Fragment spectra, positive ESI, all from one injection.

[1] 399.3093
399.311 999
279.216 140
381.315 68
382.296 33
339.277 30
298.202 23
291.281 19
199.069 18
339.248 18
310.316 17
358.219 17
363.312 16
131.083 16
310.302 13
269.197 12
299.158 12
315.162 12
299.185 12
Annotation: Ion formula probably C21H44NaO5+. This ion alone may not settle the call. Observed at 2.2 min.

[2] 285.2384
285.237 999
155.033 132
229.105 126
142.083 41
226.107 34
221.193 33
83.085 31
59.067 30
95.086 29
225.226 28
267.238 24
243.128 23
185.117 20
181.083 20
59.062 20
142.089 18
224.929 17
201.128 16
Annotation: No annotation. Observed at 2.2 min.

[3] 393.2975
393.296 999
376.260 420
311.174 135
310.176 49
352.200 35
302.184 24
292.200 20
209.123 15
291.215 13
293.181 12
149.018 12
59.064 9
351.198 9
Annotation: Ion formula probably C22H42NaO4+. This ion alone may not settle the call. Observed at 2.2 min.

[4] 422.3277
405.299 999 C25H41O4+ (loss of NH3)
422.327 599 C25H44NO4+ (precursor)
313.252 599 C22H33O+ (loss of C3H11NO3)
387.288 254 C25H39O3+ (loss of H2O + NH3)
295.241 191 C22H31+ (loss of C3H13NO4)
145.100 139
131.085 137 C10H11+
173.132 114 C13H17+
159.116 112
201.163 106
133.101 104 C10H13+
161.132 101 C12H17+
187.146 94
215.179 92 C16H23+
147.116 83 C11H15+
175.147 81
121.101 80 C9H13+
119.085 79 C9H11+
Annotation: C25H44NO4+; most likely C25H40O4 as [M+NH4]+. No structure assigned. Class: Glycerolipids. Observed at 2.3 min.

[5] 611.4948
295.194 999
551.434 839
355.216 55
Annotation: Formula candidates: C42H63N2O+ (score 0.27, explains 91%). Observed at 2.3 min.

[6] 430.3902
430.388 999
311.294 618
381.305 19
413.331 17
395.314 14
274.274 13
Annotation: Formula candidates: C25H52NO4+ (score 0.16, explains 34%). Observed at 2.3 min.

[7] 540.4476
540.447 999 C28H62NO8+ (precursor)
523.421 263 C28H59O8+ (loss of NH3)
480.205 147
327.201 120 C14H31O8+
482.326 112
133.086 62
464.306 41
59.062 27
177.112 26
341.302 26
89.061 24
221.140 17
505.429 16
479.194 15
480.311 13
499.273 12
522.413 11
505.355 11
Annotation: [M+NH4]+ of C28H58O8; a weak lead is CCCCCCCCCCCCCCOCCOCCOCCOCCOCCOCCOCCO or something close to it. Class: Organooxygen compounds. Observed at 2.4 min.
Candidates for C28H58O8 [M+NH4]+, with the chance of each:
CCCCCCCCCCCCCCOCCOCCOCCOCCOCCOCCOCCO: 0.60
something else: 0.40

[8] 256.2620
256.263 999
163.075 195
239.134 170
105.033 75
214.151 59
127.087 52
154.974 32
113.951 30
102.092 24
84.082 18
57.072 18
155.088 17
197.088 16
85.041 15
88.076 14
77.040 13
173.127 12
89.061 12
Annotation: Low-mass fragments fit 88.076 C4H10NO+. Observed at 2.4 min.

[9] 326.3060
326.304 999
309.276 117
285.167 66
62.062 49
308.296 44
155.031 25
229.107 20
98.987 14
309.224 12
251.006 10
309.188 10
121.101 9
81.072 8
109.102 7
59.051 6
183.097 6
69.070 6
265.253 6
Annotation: The ion is C20H40NO2+. This scan alone may not settle the call. Observed at 2.5 min.

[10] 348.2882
313.275 999
331.286 458
348.290 412 C20H39NNaO2+ (precursor)
239.237 249 C16H31O+ (loss of C4H8NNaO)
257.248 57 C16H33O2+ (loss of C4H6NNa)
95.086 37
57.072 34
71.087 31
85.102 26
109.102 21
221.226 20
Annotation: Ion formula probably C20H39NNaO2+. This ion alone may not settle the call. Observed at 2.5 min.

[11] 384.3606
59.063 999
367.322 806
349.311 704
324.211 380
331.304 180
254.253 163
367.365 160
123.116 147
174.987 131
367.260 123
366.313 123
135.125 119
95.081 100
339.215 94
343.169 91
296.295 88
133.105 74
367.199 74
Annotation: Ion formula probably C22H46N3O2+. This scan alone may not settle the call. Observed at 2.5 min.

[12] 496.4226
496.420 999 C26H58NO7+ (precursor)
479.395 457 C26H55O7+ (loss of NH3)
283.175 191 C12H27O7+
455.315 71
89.061 69
133.085 57
455.289 55
177.112 48
341.305 46
184.072 43
461.373 21
285.263 19
239.144 18
478.329 17
478.412 17
452.170 16
461.402 12
329.316 10
Annotation: Ion formula probably C26H58NO7+. This scan alone may not settle the call. Observed at 2.5 min.
Candidates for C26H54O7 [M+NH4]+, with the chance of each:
3,6,9,12,15,18-Hexaoxadotriacontan-1-ol, CCCCCCCCCCCCCCOCCOCCOCCOCCOCCOCCO: 0.35
something else: 0.65

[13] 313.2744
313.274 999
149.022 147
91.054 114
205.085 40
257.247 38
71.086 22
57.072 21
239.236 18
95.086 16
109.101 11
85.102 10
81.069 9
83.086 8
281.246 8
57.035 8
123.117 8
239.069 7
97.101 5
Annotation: The ion is C19H37O3+. May be an in-source fragment. Observed at 2.6 min.

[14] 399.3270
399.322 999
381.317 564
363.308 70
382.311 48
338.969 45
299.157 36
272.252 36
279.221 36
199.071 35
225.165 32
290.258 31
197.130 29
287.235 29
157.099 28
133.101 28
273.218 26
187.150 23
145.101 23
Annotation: Precursor loses H2O to 381.317. Formula candidates: C27H43O2+ (score 0.83, explains 30%). If C27H43O2+: fragments: 381.317 C27H41O+, 225.165 C17H21+, 145.101 C11H13+, 133.101 C10H13+. Observed at 2.6 min.

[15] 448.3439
448.341 999 C27H46NO4+ (precursor)
431.316 880 C27H43O4+ (loss of NH3)
339.268 410 C24H35O+ (loss of C3H11NO3)
413.305 181 C27H41O3+ (loss of H2O + NH3)
131.086 152 C10H11+
159.115 145
173.129 137
145.100 123 C11H13+
157.100 105
241.197 103
133.100 98
121.099 89
81.070 88 C6H9+
147.114 88
187.148 87 C14H19+
237.152 87
201.167 85
375.315 83
Annotation: Probably MG 24:6, C27H42O4, as [M+NH4]+. Observed at 2.6 min.

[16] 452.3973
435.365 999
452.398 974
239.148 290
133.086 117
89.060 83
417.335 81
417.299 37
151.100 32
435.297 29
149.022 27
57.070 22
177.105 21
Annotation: Low-mass fragments fit 133.086 C6H13O3+, 89.060 C4H9O2+. Observed at 2.6 min.

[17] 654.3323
637.305 999 C33H51O8P2+ (loss of NH3)
581.244 339 C29H43O8P2+ (loss of C4H11N)
654.331 256 C33H54NO8P2+ (precursor)
525.178 90 C25H35O8P2+ (loss of C8H19N)
393.082 28
337.028 20
Annotation: Tentatively CC(C)(C)c1ccc(OP2(=O)OCC3(CO2)COP(=O)(Oc2ccc(C(C)(C)C)cc2C(C)(C)C)OC3)c(C(C)(C)C)c1 (C33H50O8P2, [M+NH4]+). Observed at 2.6 min.
Candidates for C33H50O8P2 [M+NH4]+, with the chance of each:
CC(C)(C)c1ccc(OP2(=O)OCC3(CO2)COP(=O)(Oc2ccc(C(C)(C)C)cc2C(C)(C)C)OC3)c(C(C)(C)C)c1: 0.63
something else: 0.37

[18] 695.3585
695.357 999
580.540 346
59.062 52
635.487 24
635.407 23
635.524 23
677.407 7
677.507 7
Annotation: Ion formula probably C35H57N2O8P2+. This ion alone may not settle the call. Observed at 2.6 min.

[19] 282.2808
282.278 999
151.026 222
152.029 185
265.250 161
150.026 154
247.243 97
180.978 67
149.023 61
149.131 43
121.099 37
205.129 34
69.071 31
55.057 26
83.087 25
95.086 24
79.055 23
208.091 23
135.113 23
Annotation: Ion formula probably C18H36NO+. This scan alone may not settle the call. Observed at 2.7 min.

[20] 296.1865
149.023 999 C8H5O3+ (loss of C8H21NO)
279.159 187 C16H23O4+ (loss of NH3)
205.086 170
121.028 30
Annotation: Likely Dibutyl phthalate, CCCCOC(=O)c1ccccc1C(=O)OCCCC or a close isomer (C16H22O4, [M+NH4]+). Class: Benzene and substituted derivatives. Observed at 2.7 min.
Candidates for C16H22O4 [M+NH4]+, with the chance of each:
Dibutyl phthalate, CCCCOC(=O)c1ccccc1C(=O)OCCCC: 0.45
Diisobutyl phthalate, CC(C)COC(=O)c1ccccc1C(=O)OCC(C)C: 0.03
something else: 0.52

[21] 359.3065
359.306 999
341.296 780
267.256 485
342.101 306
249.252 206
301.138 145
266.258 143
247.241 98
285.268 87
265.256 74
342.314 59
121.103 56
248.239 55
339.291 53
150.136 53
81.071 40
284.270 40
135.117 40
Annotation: Precursor loses H2O to 341.296. Low-mass fragments fit 135.117 C10H15+. Observed at 2.7 min.

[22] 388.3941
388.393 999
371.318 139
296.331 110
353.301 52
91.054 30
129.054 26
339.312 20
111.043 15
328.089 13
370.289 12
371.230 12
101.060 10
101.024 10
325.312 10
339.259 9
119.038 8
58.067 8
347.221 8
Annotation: The ion is C27H50N+. Observed at 2.7 min.

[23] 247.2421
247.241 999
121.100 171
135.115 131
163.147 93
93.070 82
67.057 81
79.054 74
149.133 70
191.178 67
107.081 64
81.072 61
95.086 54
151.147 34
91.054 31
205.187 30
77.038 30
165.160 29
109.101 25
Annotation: The ion is C18H31+. May be an in-source fragment. Observed at 2.7 min.

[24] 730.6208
357.300 999 C21H41O4+
374.326 478 C21H44NO4+
339.289 442 C21H39O3+
265.252 228 C18H33O+
247.240 77
283.262 60 C18H35O2+
730.614 52 C42H84NO8+ (precursor)
Annotation: Probably MG 18:1, C21H40O4, as [2M+NH4]+. This ion alone may not settle the call. Observed at 2.8 min.

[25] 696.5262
696.527 999 C36H74NO11+ (precursor)
309.279 386 C20H37O2+
679.501 135 C36H71O11+ (loss of NH3)
133.086 8
Annotation: [M+NH4]+ of C36H70O11; a weak lead is CCCCCCCCC=CCCCCCCCC(=O)OCCOCCOCCOCCOCCOCCOCCOCCOCCO or something close to it. Class: Fatty Acyls. Observed at 2.8 min.
Candidates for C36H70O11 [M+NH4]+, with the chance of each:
CCCCCCCCC=CCCCCCCCC(=O)OCCOCCOCCOCCOCCOCCOCCOCCOCCO: 0.59
something else: 0.41

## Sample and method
Source: Mus musculus
Material: macrophages
Treatment: palmitate + oleate
Method: QTOF positive mode
Genotype: wild type
Dataset: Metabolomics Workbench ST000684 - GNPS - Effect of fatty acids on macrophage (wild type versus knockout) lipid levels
